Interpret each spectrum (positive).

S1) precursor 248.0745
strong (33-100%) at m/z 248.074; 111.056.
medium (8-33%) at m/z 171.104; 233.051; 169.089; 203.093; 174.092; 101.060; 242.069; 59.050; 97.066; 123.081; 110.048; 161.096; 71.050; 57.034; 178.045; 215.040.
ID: Likely formula C13H13NO2S ([M+H]+, ion C13H14NO2S+). A better scan would help confirm this. Estimated probability 0.79. It comes off at 961 s.
Peak formulas, by exact mass: 57.034 = C3H5O+ | 59.050 = C3H7O+ | 71.050 = C4H7O+ | 97.066 = C6H9O+ | 101.060 = C5H9O2+ | 123.081 = C8H11O+ | 161.096 = C11H13O+ (loss of C2HNOS) | 169.089 = C12H11N+• | 178.045 = C10H10OS+• | 215.040 = C12H9NOS+• | 233.051 = C12H11NO2S+• | 248.074 = C13H14NO2S+ (precursor)

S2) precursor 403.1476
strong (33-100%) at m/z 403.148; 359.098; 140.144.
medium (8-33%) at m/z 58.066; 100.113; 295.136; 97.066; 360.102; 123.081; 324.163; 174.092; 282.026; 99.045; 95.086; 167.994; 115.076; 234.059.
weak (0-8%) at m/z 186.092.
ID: Small ions: 140.144 C9H18N+, 123.081 C8H11O+, 115.076 C6H11O2+, 100.113 C6H14N+, 99.045 C5H7O2+, 97.066 C6H9O+, 95.086 C7H11+, 58.066 C3H8N+. Formula candidates: C24H23N2O2S+ (84% of fragment height); C16H27N4O4S2+ (91% of fragment height). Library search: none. It comes off at 962 s.

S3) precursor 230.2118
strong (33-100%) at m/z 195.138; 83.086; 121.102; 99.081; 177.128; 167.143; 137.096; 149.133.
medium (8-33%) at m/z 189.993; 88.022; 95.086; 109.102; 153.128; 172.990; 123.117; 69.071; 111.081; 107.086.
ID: The ion is C13H28NO2+. Estimated probability 0.93. It comes off at 962 s.
Peak formulas, by exact mass: 69.071 = C5H9+ | 83.086 = C6H11+ | 95.086 = C7H11+ | 99.081 = C6H11O+ | 107.086 = C8H11+ | 109.102 = C8H13+ | 111.081 = C7H11O+ | 121.102 = C9H13+ | 123.117 = C9H15+ | 149.133 = C11H17+ (loss of C2H11NO2) | 153.128 = C10H17O+ (loss of C3H11NO) | 167.143 = C11H19O+ (loss of C2H9NO)

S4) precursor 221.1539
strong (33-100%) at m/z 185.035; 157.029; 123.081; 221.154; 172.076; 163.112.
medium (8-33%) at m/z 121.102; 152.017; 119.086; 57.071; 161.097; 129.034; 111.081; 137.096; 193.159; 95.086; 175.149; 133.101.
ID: The ion is C14H21O2+. Estimated probability 1.00. It comes off at 962 s.
Peak formulas, by exact mass: 57.071 = C4H9+ | 95.086 = C7H11+ | 111.081 = C7H11O+ | 119.086 = C9H11+ | 121.102 = C9H13+ | 123.081 = C8H11O+ (loss of C6H10O) | 133.101 = C10H13+ (loss of C4H8O2) | 137.096 = C9H13O+ (loss of C5H8O) | 161.097 = C11H13O+ (loss of C3H8O) | 163.112 = C11H15O+ (loss of C3H6O) | 175.149 = C13H19+ (loss of CH2O2) | 193.159 = C13H21O+ (loss of CO) | 221.154 = C14H21O2+ (precursor)

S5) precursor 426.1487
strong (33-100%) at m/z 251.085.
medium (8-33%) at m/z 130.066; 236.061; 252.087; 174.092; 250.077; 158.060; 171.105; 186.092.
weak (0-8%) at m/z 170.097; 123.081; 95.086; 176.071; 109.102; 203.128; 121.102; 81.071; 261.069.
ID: Likely formula C22H23N3O4S ([M+H]+, ion C22H24N3O4S+). Estimated probability 0.83. It comes off at 962 s.
Peak formulas, by exact mass: 81.071 = C6H9+ | 95.086 = C7H11+ | 109.102 = C8H13+ | 121.102 = C9H13+ | 123.081 = C8H11O+ | 130.066 = C9H8N+ | 158.060 = C10H8NO+ | 176.071 = C10H10NO2+ | 186.092 = C12H12NO+ | 251.085 = C12H15N2O2S+

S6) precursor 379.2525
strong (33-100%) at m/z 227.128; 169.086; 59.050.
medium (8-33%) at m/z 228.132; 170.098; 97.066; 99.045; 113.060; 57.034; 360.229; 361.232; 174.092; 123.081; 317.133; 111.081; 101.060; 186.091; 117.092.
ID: Small ions: 117.092 C6H13O2+, 111.081 C7H11O+, 101.060 C5H9O2+, 99.045 C5H7O2+, 97.066 C6H9O+, 59.050 C3H7O+, 57.034 C3H5O+. No confident formula. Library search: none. It comes off at 962 s.

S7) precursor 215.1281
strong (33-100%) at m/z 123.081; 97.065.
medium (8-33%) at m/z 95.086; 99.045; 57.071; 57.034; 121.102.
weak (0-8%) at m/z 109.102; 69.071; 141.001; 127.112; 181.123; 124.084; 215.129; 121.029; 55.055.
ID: Likely formula C11H18O4 ([M+H]+, ion C11H19O4+). Estimated probability 0.89. It comes off at 963 s.
Peak formulas, by exact mass: 55.055 = C4H7+ | 57.034 = C3H5O+ | 57.071 = C4H9+ | 69.071 = C5H9+ | 95.086 = C7H11+ | 97.065 = C6H9O+ | 99.045 = C5H7O2+ | 109.102 = C8H13+ | 121.102 = C9H13+ (loss of C2H6O4) | 123.081 = C8H11O+ (loss of C3H8O3) | 127.112 = C8H15O+ (loss of C3H4O3) | 215.129 = C11H19O4+ (precursor)

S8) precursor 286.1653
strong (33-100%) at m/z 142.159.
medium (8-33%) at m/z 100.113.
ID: Formula candidates: C14H24NO5+ (80% of fragment height). The first would be C14H23NO5 as [M+H]+. Assuming C14H24NO5+: main product ions: 142.159 C9H20N+, 100.113 C6H14N+. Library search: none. It comes off at 963 s.

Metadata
Source given for the study: environmental samples
Material: fracking fluid
Method: amino acid targeted analysis
Study: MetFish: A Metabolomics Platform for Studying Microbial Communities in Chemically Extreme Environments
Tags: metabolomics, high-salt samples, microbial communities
